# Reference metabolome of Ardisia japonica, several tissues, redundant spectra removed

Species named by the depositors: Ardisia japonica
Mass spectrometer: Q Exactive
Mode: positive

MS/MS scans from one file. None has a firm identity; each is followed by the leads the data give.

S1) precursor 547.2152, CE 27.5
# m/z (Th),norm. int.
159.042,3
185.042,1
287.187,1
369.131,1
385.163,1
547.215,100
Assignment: Likely formula C26H36O11 ([M+Na]+, ion C26H36NaO11+).
Peaks:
  159.042 C8H8NaO2+
  185.042 C6H10NaO5+
  369.131 C19H22NaO6+
  385.163 C20H26NaO6+
  547.215 C26H36NaO11+ (precursor)
Possible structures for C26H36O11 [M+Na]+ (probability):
  COc1cc(CC(CO)C(CO)Cc2ccc(OC3OC(CO)C(O)C(O)C3O)c(OC)c2)ccc1O 28%
  Gibberellin A38 glucosyl ester, C=C1CC23CC1(O)CCC2C12CCC(O)C(C)(C(=O)OC1)C2C3C(=O)OC1OC(CO)C(O)C(O)C1O 3%
  other 69%

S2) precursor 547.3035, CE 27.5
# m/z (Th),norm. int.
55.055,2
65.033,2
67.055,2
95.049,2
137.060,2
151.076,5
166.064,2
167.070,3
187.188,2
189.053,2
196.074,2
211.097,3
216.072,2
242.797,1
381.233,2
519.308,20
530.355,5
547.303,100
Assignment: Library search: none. No confident formula. Mass differences fit CO to 519.308. Low-mass fragments fit 151.076 C9H11O2+, 95.049 C6H7O+.

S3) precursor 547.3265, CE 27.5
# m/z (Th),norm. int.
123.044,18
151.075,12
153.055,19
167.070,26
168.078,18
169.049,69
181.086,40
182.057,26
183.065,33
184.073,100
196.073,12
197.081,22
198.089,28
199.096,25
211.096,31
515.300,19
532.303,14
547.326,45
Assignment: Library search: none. Ranked ion formulas (unconfirmed): C31H47O8+ (score 0.84, explains 100%). The first would be C31H46O8 as [M+H]+. Under C31H47O8+: fragment formulas: 515.300 C30H43O7+, 211.096 C11H15O4+, 199.096 C10H15O4+, 197.081 C10H13O4+, 183.065 C9H11O4+, 181.086 C10H13O3+, 169.049 C8H9O4+, 167.070 C9H11O3+, 153.055 C8H9O3+, 151.075 C9H11O2+, 123.044 C7H7O2+. Mass differences fit CH4O to 515.300.
